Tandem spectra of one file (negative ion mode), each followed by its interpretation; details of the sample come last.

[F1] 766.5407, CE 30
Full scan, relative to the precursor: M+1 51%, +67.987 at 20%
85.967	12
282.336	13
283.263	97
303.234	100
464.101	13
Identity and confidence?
Probably PE 38:4, C43H78NO8P, as [M-H]-. RT = 24.4 min

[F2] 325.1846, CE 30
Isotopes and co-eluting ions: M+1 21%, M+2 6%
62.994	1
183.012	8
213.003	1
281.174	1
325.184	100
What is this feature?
Likely formula C18H30O3S ([M-H]-, ion C18H29O3S-). Likely class: Benzene and substituted derivatives. Confidence 0.78. RT = 24.5 min.
Candidates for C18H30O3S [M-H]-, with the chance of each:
  Dodecylbenzenesulfonic acid, CCCCCCCCCCCCc1ccc(S(=O)(=O)O)cc1: 0.30
  4-dodecan-3-ylbenzenesulfonic acid, CCCCCCCCCC(CC)c1ccc(S(=O)(=O)O)cc1: 0.13
  2-dodecylbenzenesulfonic acid, CCCCCCCCCCCCc1ccccc1S(=O)(=O)O: 0.05
  other: 0.52
Peaks:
  183.012: C8H7O3S-
  325.184: C18H29O3S- precursor

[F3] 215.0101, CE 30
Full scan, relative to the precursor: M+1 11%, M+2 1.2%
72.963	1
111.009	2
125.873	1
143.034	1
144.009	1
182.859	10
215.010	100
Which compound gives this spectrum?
Reads as inorganic or metal-containing ion. Confidence 0.80. RT = 24.5 min

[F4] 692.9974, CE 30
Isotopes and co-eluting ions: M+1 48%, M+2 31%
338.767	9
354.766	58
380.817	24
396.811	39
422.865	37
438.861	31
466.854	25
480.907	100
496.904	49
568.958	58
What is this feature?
Reads as inorganic or metal-containing ion. Confidence 0.80. RT = 24.5 min

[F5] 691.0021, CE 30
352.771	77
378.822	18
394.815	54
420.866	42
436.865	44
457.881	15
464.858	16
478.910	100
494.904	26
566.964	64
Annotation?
Reads as inorganic or metal-containing ion. Confidence 0.80. RT = 24.5 min

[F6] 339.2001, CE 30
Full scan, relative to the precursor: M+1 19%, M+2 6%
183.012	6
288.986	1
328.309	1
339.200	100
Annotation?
Best ion formula, uncertain: C19H31O3S-. Confidence 0.53. RT = 24.6 min.
Candidates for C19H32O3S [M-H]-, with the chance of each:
  4-tridecan-3-ylbenzenesulfonic acid, CCCCCCCCCCC(CC)c1ccc(S(=O)(=O)O)cc1: 0.12
  other: 0.88
Peaks:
  183.012: C8H7O3S-
  339.200: C19H31O3S- precursor

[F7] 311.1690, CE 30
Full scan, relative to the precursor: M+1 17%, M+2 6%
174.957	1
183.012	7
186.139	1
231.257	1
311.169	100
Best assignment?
Likely formula C17H28O3S ([M-H]-, ion C17H27O3S-). Confidence 0.72. RT = 24.6 min.
Candidates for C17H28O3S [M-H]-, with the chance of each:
  C11-LAS, CCCCCCC(CCCC)c1ccc(S(=O)(=O)O)cc1: 0.17
  4-undecan-3-ylbenzenesulfonic acid, CCCCCCCCC(CC)c1ccc(S(=O)(=O)O)cc1: 0.08
  4-undecylbenzenesulfonic acid, CCCCCCCCCCCc1ccc(S(=O)(=O)O)cc1: 0.05
  other: 0.70
Peaks:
  183.012: C8H7O3S-
  311.169: C17H27O3S- precursor

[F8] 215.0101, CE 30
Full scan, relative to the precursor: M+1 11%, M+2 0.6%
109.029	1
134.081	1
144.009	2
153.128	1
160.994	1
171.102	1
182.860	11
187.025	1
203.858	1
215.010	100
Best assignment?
Reads as inorganic or metal-containing ion. A better scan would help confirm this. Confidence 0.78. RT = 24.6 min

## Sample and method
MS platform: Thermo Q Exactive Orbitrap
Run type: pooled QC
Method: negative mode
Run details: treatment: High Fat Diet; chromatography: Reversed phase; Imtakt Cadenza CD-C18 (150 x 2.1mm, 3um); material: Heart; sample source: Heart
Data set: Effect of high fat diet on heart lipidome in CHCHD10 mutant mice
